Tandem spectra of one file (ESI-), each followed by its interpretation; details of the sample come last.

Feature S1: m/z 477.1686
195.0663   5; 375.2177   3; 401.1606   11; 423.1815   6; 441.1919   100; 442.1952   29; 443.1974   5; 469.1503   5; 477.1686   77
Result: Tentative composition C25H30ClO7-.
Peak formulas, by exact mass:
- 195.0663 C10H11O4-
- 401.1606 C22H25O7-
- 423.1815 C25H27O6-
- 441.1919 C25H29O7-
- 477.1686 C25H30ClO7- precursor

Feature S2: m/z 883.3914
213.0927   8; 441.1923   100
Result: Tentative composition C50H59O14-.
Peak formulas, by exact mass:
- 213.0927 C14H13O2-
- 441.1923 C25H29O7-

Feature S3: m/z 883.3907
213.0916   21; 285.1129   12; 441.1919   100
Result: Tentative composition C50H59O14-.
Peak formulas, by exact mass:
- 213.0916 C14H13O2-
- 285.1129 C17H17O4-
- 441.1919 C25H29O7-

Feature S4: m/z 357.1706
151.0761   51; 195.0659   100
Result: Ion C21H25O5-, likely [M-H]- of C21H26O5; structure open.
Peak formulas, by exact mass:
- 151.0761 C9H11O2-
- 195.0659 C10H11O4-

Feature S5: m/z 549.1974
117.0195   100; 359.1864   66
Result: Tentative composition C27H33O12-.
Peak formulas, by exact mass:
- 117.0195 C4H5O4-
- 359.1864 C21H27O5-

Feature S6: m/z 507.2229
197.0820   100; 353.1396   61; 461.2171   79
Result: Composition C26H35O10-; not identified further.
Peak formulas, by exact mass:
- 197.0820 C10H13O4-
- 461.2171 C25H33O8-

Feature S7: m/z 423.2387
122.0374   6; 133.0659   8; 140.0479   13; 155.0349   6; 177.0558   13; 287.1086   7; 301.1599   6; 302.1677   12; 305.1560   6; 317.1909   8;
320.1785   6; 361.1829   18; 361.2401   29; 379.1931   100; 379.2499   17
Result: Tentative composition C23H35O7-. Much of the strong signal is not assigned to this ion.

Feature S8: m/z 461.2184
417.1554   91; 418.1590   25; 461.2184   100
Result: Composition C25H33O8-; not identified further. Another ion of the same compound would help confirm this.
Peak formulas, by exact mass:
- 417.1554 C22H25O8-
- 461.2184 C25H33O8- precursor

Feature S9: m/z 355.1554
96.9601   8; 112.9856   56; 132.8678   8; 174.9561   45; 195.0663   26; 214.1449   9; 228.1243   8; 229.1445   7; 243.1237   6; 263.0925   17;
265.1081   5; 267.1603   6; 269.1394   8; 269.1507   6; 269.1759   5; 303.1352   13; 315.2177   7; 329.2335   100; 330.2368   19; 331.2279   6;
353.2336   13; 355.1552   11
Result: Reads as metal adduct ion.

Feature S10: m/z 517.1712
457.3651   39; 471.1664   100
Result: Tentative composition C26H29O11-.
Peak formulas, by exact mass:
- 471.1664 C25H27O9-

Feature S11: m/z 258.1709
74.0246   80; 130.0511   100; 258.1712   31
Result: Ion C13H24NO4-, likely [M-H]- of C13H25NO4; structure open. Class: Carboxylic acids and derivatives.
Peak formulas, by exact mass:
- 74.0246 C2H4NO2-
- 130.0511 C5H8NO3-
- 258.1712 C13H24NO4- precursor

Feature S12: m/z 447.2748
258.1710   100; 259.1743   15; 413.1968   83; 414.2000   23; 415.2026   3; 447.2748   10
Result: Tentative composition C26H39O6-. This scan alone may not settle the call. Much of the strong signal is not assigned to this ion.

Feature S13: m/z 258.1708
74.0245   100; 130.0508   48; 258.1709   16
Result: Ion C13H24NO4-, likely [M-H]- of C13H25NO4; structure open. Class: Carboxylic acids and derivatives.
Structure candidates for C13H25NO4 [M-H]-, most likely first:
- 3-hydroxyundecanoyl glycine, CCCCCCCCC(O)CC(=O)NCC(=O)O (in silico) (0.11)
- none of these (0.89)
Peak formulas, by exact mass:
- 74.0245 C2H4NO2-
- 130.0508 C5H8NO3-
- 258.1709 C13H24NO4- precursor

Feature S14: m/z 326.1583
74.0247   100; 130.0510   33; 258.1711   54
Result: Ion C14H25NNaO6-, likely [M-H+HCOONa]- of C13H25NO4; structure open. Class: Carboxylic acids and derivatives. Another ion of the same compound would help confirm this.
Peak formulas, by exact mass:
- 74.0247 C2H4NO2-
- 130.0510 C5H8NO3-
- 258.1711 C13H24NO4-

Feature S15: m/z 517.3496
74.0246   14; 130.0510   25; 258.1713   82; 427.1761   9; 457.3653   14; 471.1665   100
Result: Composition C26H49N2O8-; not identified further. Class: Carboxylic acids and derivatives.
Peak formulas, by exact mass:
- 74.0246 C2H4NO2-
- 130.0510 C5H8NO3-
- 258.1713 C13H24NO4-
